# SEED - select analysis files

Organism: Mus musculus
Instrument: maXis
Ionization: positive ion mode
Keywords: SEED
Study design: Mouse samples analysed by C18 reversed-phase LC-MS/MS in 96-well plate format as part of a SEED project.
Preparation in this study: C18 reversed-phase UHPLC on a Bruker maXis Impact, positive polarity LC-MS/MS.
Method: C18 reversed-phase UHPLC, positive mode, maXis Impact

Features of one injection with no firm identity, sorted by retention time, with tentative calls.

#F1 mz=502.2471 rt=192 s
70.0655:20[C4H8N+] 84.0440:12[C4H6NO+] 84.0802:13[C5H10N+] 86.0956:56[C5H12N+] 88.0382:14[C3H6NO2+] 102.0529:9 129.1005:26 130.0845:38 147.1113:73 157.0596:17[C6H9N2O3+] 162.0541:9[C9H8NO2+] 175.0699:10[C6H11N2O4+] 181.0958:74[C9H13N2O2+] 182.0986:11 185.0898:10 199.1066:11[C9H15N2O3+] 201.1213:80 202.1250:9 209.0904:100[C10H13N2O3+] 210.0920:9 213.0847:27 215.1369:15 229.1155:27 243.1312:17 260.1942:61[C12H26N3O3+] 261.1976:12 272.0852:31 290.0960:48[C10H16N3O7+] 298.1362:12 316.1496:9[C13H22N3O6+] 324.1166:41 375.2211:11[C16H31N4O6+] 403.1782:12[C16H27N4O8+ (loss of C5H9NO)] 409.2060:14[C19H29N4O6+ (loss of C2H7NO3)] 437.7256:8 462.2520:24
Interpretation: Best ion formula, uncertain: C21H36N5O9+. This spectrum alone may not be enough to confirm it.

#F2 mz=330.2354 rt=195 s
70.0653:29[C4H8N+] 72.0805:28[C4H10N+] 84.0446:5[C4H6NO+] 84.0794:10[C5H10N+] 86.0956:100[C5H12N+] 110.0693:29 118.0860:6[C5H12NO2+] 120.0798:19[C8H10N+] 124.0864:6[C6H10N3+] 129.1004:5 130.0627:4 130.0851:9[C6H12NO2+] 136.0747:9[C8H10NO+] 146.0582:4 156.1005:4[C8H14NO2+] 159.0902:4[C10H11N2+] 169.1316:29 173.1288:4[C8H17N2O2+] 183.1118:4[C9H15N2O2+] 185.1638:56[C10H21N2O+] 186.1692:5 197.1284:5[C10H17N2O2+] 201.1226:4[C9H17N2O3+] 213.1581:7[C11H21N2O2+] 215.1395:5[C10H19N2O3+] 217.1526:9[C10H21N2O3+] 231.1670:17
Interpretation: Best ion formula, uncertain: C16H32N3O4+. A better scan would help confirm this.

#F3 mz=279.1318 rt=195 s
92.0483:31[C6H6N+] 103.0528:10[C8H7+] 108.0431:51[C6H6NO+] 110.0600:5[C6H8NO+] 120.0794:100[C8H10N+] 121.0827:7 122.0667:7 124.0854:88 125.0882:6 146.0948:5[C10H12N+] 148.1106:14[C10H14N+] 156.0099:49 186.0312:19 204.0418:60 205.0447:5 213.1117:18[C11H17O4+ (loss of C3H2N2)]
Interpretation: Best ion formula, uncertain: C14H19N2O4+. A better scan would help confirm this.
Structure candidates for C14H18N2O4 [M+H]+, most likely first: tyrosyl-proline, NC(Cc1ccc(O)cc1)C(=O)N1CCCC1C(=O)O, p=0.30; not listed, p=0.70

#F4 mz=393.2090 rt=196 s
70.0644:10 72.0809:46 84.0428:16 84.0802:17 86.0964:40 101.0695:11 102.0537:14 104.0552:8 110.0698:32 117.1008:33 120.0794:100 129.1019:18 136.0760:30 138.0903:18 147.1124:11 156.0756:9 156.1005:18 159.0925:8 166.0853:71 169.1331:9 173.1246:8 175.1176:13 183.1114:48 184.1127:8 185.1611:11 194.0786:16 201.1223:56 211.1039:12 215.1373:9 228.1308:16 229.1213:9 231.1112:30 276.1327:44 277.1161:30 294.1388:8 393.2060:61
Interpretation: Tentative formulas, best first: C14H29N6O7+ (100% of fragment height). By mass alone: 117.1008 C5H13N2O+, 102.0537 C4H8NO2+, 101.0695 C4H9N2O+, 86.0964 C5H12N+, 84.0802 C5H10N+, 72.0809 C4H10N+, 70.0644 C4H8N+. Commonly read as 86.0964 (leucine or isoleucine immonium), 84.0802 (lysine or pipecolate immonium), though other structures fit.

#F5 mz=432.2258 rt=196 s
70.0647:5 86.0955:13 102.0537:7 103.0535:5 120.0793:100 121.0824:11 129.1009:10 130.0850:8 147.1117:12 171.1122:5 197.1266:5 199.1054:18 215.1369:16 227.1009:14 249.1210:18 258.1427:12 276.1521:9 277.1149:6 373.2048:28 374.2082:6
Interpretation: By mass alone: 147.1117 C6H15N2O2+, 102.0537 C4H8NO2+, 86.0955 C5H12N+.

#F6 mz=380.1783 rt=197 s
70.0641:9[C4H8N+] 72.0804:31[C4H10N+] 84.0434:7[C4H6NO+] 84.0797:10[C5H10N+] 86.0949:23[C5H12N+] 110.0699:25[C5H8N3+] 120.0793:100[C8H10N+] 121.0786:6 127.0857:15[C6H11N2O+] 129.1024:14[C6H13N2O+] 130.0632:8 130.0851:10[C6H12NO2+] 136.0736:20 141.1004:18 152.0676:8 156.0754:8[C6H10N3O2+] 159.0904:17[C10H11N2+] 166.0830:28 167.0879:9 169.0960:18[C8H13N2O2+] 173.1269:6[C8H17N2O2+] 175.0869:10[C10H11N2O+] 175.1166:6 178.1329:6[C10H16N3+] 186.1221:27[C8H16N3O2+] 187.1054:10 195.0883:9 196.0908:7[C5H14N3O5+] 200.0708:10[C12H10NO2+] 201.1233:12[C9H17N2O3+] 206.0766:12[C6H12N3O5+] 221.0892:9 221.1277:6[C12H17N2O2+] 235.1053:17[C12H15N2O3+] 258.1395:7 281.1097:8
Interpretation: C18H26N3O6+; most likely C18H25N3O6 as [M+H]+. No structure assigned.
Structure candidates for C18H25N3O6 [M+H]+, most likely first: Val-Asp-Phe, CC(C)C(N)C(=O)NC(CC(=O)O)C(=O)NC(Cc1ccccc1)C(=O)O, p=0.18; not listed, p=0.82

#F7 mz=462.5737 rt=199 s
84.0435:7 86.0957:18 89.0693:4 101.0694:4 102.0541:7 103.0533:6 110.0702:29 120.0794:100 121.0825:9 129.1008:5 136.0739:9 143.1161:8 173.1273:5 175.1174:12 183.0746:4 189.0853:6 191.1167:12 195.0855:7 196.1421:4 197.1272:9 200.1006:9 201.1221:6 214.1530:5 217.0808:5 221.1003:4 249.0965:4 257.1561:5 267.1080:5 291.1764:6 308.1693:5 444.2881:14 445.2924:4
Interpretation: By mass alone: 102.0541 C4H8NO2+, 86.0957 C5H12N+. Commonly read as 86.0957 (leucine or isoleucine immonium), though other structures fit.

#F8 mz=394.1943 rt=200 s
70.0650:17[C4H8N+] 72.0800:28[C4H10N+] 84.0441:19[C4H6NO+] 84.0793:9[C5H10N+] 86.0955:46[C5H12N+] 102.0538:20[C4H8NO2+] 104.0506:11 110.0703:21[C5H8N3+] 120.0792:100[C8H10N+] 129.1001:17 130.0851:16[C6H12NO2+] 132.0999:14 136.0740:69[C8H10NO+] 147.1111:19[C6H15N2O2+] 156.0750:18[C6H10N3O2+] 157.1323:7[C8H17N2O+] 159.0890:7 166.0847:44[C9H12NO2+] 183.1098:7 188.0724:9 197.1288:12[C10H17N2O2+] 199.1060:10[C9H15N2O3+] 200.1067:7[C13H14NO+] 201.1217:37[C9H17N2O3+] 208.0926:42[C6H14N3O5+] 215.1365:10[C10H19N2O3+] 227.0993:21 229.1167:13[C10H17N2O4+] 229.1512:19 231.1101:19 233.0912:9[C12H13N2O3+] 233.1263:8[C13H17N2O2+] 243.1364:10[C16H19O2+] 260.1979:8 277.1154:29[C14H17N2O4+] 278.1177:7
Interpretation: Likely Glu-Val-Phe, CC(C)C(NC(=O)C(N)CCC(=O)O)C(=O)NC(Cc1ccccc1)C(=O)O or a close isomer (C19H27N3O6, [M+H]+).
Structure candidates for C19H27N3O6 [M+H]+, most likely first: Glu-Val-Phe, CC(C)C(NC(=O)C(N)CCC(=O)O)C(=O)NC(Cc1ccccc1)C(=O)O, p=0.06; Glu-Phe-Val, CC(C)C(NC(=O)C(Cc1ccccc1)NC(=O)C(N)CCC(=O)O)C(=O)O, p=0.04; not listed, p=0.90

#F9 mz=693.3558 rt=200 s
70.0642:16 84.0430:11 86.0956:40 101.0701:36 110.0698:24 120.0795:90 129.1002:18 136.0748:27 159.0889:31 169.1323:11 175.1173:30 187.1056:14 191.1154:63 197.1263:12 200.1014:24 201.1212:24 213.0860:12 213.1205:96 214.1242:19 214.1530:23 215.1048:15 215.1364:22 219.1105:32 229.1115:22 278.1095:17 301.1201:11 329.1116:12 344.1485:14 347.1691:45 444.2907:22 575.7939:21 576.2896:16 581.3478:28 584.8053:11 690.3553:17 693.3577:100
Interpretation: By mass alone: 101.0701 C4H9N2O+, 86.0956 C5H12N+, 70.0642 C4H8N+. Commonly read as 86.0956 (leucine or isoleucine immonium), 70.0642 (proline immonium), though other structures fit.

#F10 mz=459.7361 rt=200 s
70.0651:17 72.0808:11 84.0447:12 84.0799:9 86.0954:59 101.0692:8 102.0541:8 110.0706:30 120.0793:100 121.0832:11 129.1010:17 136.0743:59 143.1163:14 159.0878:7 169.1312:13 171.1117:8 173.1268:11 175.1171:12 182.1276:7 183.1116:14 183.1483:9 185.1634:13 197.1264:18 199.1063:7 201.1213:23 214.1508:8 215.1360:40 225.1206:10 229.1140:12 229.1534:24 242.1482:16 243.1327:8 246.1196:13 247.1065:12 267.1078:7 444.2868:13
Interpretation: By mass alone: 102.0541 C4H8NO2+, 86.0954 C5H12N+, 84.0799 C5H10N+, 84.0447 C4H6NO+, 72.0808 C4H10N+, 70.0651 C4H8N+. Commonly read as 86.0954 (leucine or isoleucine immonium), 70.0651 (proline immonium), though other structures fit.

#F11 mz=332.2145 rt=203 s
86.0955:42[C5H12N+] 120.0800:4[C8H10N+] 128.1054:14[C7H14NO+] 132.1001:5 173.1268:100[C8H17N2O2+] 174.1302:6
Interpretation: [M+H]+ of C15H29N3O5; a weak lead is Ser-Ile-Leu, CCC(C)C(NC(=O)C(N)CO)C(=O)NC(CC(C)C)C(=O)O or something close to it. Class: Carboxylic acids and derivatives.
Structure candidates for C15H29N3O5 [M+H]+, most likely first: Ser-Ile-Ile, CCC(C)C(NC(=O)C(NC(=O)C(N)CO)C(C)CC)C(=O)O, p=0.16; Ser-Ile-Leu, CCC(C)C(NC(=O)C(N)CO)C(=O)NC(CC(C)C)C(=O)O, p=0.10; Ser-Leu-Leu, CC(C)CC(NC(=O)C(CC(C)C)NC(=O)C(N)CO)C(=O)O, p=0.04; Ser-Leu-Ile, CCC(C)C(NC(=O)C(CC(C)C)NC(=O)C(N)CO)C(=O)O, p=0.04; not listed, p=0.66

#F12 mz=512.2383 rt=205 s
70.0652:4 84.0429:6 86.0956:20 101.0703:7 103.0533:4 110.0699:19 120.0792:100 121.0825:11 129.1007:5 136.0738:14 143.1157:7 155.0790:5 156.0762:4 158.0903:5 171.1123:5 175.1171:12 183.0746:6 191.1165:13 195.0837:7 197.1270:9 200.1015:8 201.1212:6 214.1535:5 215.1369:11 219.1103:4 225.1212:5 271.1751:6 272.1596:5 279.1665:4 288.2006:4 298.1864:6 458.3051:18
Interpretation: By mass alone: 101.0703 C4H9N2O+, 86.0956 C5H12N+. Commonly read as 86.0956 (leucine or isoleucine immonium), though other structures fit.

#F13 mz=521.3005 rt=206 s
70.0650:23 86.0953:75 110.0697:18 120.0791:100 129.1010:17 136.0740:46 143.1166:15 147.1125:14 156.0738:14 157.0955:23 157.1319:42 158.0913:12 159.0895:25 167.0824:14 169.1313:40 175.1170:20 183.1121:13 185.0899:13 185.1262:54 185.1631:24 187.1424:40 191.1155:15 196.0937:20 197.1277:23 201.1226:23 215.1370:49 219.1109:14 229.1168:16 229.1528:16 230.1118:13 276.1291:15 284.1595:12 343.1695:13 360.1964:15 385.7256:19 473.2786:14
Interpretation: By mass alone: 86.0953 C5H12N+, 70.0650 C4H8N+. Commonly read as 86.0953 (leucine or isoleucine immonium), 70.0650 (proline immonium), though other structures fit.

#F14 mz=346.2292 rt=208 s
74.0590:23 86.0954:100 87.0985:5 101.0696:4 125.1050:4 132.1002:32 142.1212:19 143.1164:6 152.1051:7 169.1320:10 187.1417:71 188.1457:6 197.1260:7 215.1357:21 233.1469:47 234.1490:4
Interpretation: By mass alone: 86.0954 C5H12N+, 74.0590 C3H8NO+. Commonly read as 86.0954 (leucine or isoleucine immonium), though other structures fit.

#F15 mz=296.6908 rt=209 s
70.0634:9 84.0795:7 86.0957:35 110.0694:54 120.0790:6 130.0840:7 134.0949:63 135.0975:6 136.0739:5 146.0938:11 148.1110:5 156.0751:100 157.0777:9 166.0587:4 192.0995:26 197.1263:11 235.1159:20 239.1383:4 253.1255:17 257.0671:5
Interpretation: By mass alone: 86.0957 C5H12N+, 84.0795 C5H10N+. Commonly read as 86.0957 (leucine or isoleucine immonium), though other structures fit.
